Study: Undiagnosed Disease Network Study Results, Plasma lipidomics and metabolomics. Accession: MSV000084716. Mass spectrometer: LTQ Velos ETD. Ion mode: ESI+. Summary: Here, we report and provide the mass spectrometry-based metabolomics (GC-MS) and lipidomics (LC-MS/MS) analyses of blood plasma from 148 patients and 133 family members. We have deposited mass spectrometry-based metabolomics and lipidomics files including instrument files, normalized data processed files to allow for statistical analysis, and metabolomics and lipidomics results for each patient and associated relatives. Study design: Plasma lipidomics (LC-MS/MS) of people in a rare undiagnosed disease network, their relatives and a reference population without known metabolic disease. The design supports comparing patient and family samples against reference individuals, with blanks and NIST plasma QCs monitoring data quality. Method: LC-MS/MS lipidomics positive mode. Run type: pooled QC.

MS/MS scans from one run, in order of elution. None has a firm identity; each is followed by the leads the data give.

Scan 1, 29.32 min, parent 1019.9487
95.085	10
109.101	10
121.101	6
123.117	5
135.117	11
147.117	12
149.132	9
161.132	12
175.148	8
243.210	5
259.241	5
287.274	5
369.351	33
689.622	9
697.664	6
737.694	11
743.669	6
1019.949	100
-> Ion C72H123O2+, likely [M+H]+ of C72H122O2; structure open. This scan alone may not settle the call. Confidence 0.71.
Ranked candidates for C72H122O2 [M+H]+: CC(C)CCCC(C)C1CCC2C3CC=C4CC(CCCCCCCCC=CCCCCCCCC(=O)OC5CCC6(C)C(=CCC7C6CCC6(C)C(C(C)CCCC(C)C)CCC76)C5)CCC4(C)C3CCC12C, p=25%; other, p=75%
Peak assignments: m/z 1019.949 C72H123O2+ (precursor); m/z 743.669 C52H87O2+; m/z 737.694 C54H89+; m/z 697.664 C51H85+; m/z 689.622 C48H81O2+; m/z 369.351 C27H45+; m/z 287.274 C21H35+; m/z 259.241 C19H31+; m/z 243.210 C18H27+; m/z 175.148 C13H19+; m/z 161.132 C12H17+; m/z 149.132 C11H17+; m/z 147.117 C11H15+; m/z 135.117 C10H15+; m/z 123.117 C9H15+; m/z 121.101 C9H13+; m/z 109.101 C8H13+; m/z 95.085 C7H11+

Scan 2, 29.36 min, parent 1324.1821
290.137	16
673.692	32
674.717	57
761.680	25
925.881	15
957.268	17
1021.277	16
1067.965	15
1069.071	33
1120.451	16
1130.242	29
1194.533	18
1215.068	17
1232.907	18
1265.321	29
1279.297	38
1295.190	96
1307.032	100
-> The ion is C90H156NaO4+. This ion alone may not settle the call.

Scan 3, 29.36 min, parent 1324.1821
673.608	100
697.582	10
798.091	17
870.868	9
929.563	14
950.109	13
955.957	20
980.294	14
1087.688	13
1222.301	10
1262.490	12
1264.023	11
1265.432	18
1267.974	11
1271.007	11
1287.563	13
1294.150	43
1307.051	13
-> The ion is C90H156NaO4+. This ion alone may not settle the call.

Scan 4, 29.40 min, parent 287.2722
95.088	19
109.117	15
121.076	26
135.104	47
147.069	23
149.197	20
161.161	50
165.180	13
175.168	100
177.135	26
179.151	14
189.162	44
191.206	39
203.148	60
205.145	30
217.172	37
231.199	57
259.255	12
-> The ion is C21H35+. This scan alone may not settle the call. Some main peaks are unassigned, so the spectrum may be mixed.

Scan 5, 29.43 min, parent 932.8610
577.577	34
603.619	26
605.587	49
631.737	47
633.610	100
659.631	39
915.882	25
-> The ion is C59H114NO6+. This scan alone may not settle the call.

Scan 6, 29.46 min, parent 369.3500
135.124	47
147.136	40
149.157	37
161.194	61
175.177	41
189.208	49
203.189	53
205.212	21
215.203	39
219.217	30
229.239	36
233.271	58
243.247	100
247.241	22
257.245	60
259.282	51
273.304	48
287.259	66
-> Ion formula probably C27H45+. This scan alone may not settle the call. Some main peaks are unassigned, so the spectrum may be mixed.

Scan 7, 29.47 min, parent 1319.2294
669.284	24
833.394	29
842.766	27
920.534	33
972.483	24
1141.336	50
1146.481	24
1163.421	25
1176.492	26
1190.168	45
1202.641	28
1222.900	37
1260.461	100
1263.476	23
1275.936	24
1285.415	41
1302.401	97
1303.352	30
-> Ion formula probably C90H160NO4+. This ion alone may not settle the call.

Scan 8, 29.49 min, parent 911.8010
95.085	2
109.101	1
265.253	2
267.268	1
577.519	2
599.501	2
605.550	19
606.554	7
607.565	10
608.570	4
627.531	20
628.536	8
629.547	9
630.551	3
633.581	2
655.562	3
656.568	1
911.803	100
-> Ion C57H108NaO6+, likely [M+Na]+ of C57H108O6; structure open. Class: Glycerolipids. Confidence 0.87.
Peak assignments: m/z 911.803 C57H108NaO6+ (precursor); m/z 655.562 C41H76NaO4+; m/z 627.531 C39H72NaO4+; m/z 605.550 C39H73O4+; m/z 599.501 C37H68NaO4+; m/z 577.519 C37H69O4+; m/z 267.268 C18H35O+; m/z 265.253 C18H33O+; m/z 109.101 C8H13+; m/z 95.085 C7H11+

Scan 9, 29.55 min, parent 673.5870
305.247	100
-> Ion C45H78NaO2+, likely [M+Na]+ of C45H78O2; structure open. Class: Steroids and steroid derivatives. This scan alone may not settle the call. Confidence 0.76.
Peak assignments: m/z 305.247 C20H33O2+

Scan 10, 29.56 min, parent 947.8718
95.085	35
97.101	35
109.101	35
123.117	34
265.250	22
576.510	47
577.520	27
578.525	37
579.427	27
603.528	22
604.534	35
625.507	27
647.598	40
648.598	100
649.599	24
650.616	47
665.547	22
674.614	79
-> Ion formula probably C59H115N2O6+. This ion alone may not settle the call.

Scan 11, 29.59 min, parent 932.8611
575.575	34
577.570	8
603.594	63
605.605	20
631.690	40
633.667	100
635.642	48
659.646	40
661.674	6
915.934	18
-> The ion is C59H114NO6+. This scan alone may not settle the call.

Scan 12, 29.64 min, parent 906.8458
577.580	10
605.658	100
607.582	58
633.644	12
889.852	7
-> Ion C57H112NO6+, likely [M+NH4]+ of C57H108O6; structure open. Class: Glycerolipids. This scan alone may not settle the call. Confidence 0.93.
Peak assignments: m/z 605.658 C42H85O+

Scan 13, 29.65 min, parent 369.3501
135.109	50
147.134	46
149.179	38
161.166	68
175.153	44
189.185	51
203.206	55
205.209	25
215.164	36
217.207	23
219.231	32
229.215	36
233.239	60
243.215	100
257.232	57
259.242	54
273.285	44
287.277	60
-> The ion is C27H45+. This scan alone may not settle the call. Some main peaks are unassigned, so the spectrum may be mixed.

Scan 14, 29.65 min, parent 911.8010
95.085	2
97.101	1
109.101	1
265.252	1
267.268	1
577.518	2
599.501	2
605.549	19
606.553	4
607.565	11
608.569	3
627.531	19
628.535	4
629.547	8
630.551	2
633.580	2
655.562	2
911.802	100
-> Ion C57H108NaO6+, likely [M+Na]+ of C57H108O6; structure open. Class: Glycerolipids. Confidence 0.87.
Peak assignments: m/z 911.802 C57H108NaO6+ (precursor); m/z 655.562 C41H76NaO4+; m/z 627.531 C39H72NaO4+; m/z 599.501 C37H68NaO4+; m/z 577.518 C37H69O4+; m/z 267.268 C18H35O+; m/z 265.252 C18H33O+; m/z 109.101 C8H13+; m/z 97.101 C7H13+; m/z 95.085 C7H11+

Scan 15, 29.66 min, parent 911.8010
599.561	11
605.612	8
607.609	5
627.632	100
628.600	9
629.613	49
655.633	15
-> The ion is C57H108NaO6+. This scan alone may not settle the call.

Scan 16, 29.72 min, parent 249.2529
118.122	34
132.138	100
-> Low-mass fragments fit 132.138 C7H18NO+, 118.122 C6H16NO+. No formula scored well. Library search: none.

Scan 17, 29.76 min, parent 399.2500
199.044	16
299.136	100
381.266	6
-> The ion is C18H40O7P+. This scan alone may not settle the call. Some main peaks are unassigned, so the spectrum may be mixed.

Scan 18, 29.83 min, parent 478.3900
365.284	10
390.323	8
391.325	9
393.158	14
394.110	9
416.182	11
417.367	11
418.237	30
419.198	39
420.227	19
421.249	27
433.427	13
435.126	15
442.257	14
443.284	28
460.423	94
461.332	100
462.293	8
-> Ion formula probably C29H52NO4+. This scan alone may not settle the call.

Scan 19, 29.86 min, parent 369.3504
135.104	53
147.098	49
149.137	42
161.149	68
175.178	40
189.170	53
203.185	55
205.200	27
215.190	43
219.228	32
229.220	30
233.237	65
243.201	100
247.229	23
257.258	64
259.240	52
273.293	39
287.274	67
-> Ion formula probably C27H45+. This scan alone may not settle the call. Some main peaks are unassigned, so the spectrum may be mixed.

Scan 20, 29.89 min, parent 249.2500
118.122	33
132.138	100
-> No formula scored well. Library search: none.

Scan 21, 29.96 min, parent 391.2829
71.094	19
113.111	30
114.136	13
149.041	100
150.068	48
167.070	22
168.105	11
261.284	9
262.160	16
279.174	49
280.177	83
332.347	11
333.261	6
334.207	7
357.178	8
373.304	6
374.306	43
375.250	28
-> Ion formula probably C24H39O4+. This scan alone may not settle the call. Some main peaks are unassigned, so the spectrum may be mixed.

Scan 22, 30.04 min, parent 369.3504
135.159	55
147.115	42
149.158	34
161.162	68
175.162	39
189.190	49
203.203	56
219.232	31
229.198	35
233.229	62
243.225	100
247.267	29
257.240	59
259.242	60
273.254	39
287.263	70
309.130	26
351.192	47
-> The ion is C27H45+. This scan alone may not settle the call. Some main peaks are unassigned, so the spectrum may be mixed.

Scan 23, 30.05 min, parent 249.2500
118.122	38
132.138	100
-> No formula scored well. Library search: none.

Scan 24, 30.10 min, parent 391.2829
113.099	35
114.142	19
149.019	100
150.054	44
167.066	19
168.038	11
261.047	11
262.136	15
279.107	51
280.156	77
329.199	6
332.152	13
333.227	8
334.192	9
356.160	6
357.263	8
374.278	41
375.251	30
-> Ion formula probably C24H39O4+. Some main peaks are unassigned, so the spectrum may be mixed.

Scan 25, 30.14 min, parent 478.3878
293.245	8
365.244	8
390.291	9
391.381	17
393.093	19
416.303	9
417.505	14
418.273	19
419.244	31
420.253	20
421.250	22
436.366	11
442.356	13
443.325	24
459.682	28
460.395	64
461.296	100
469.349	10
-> Ion formula probably C29H52NO4+. This scan alone may not settle the call.
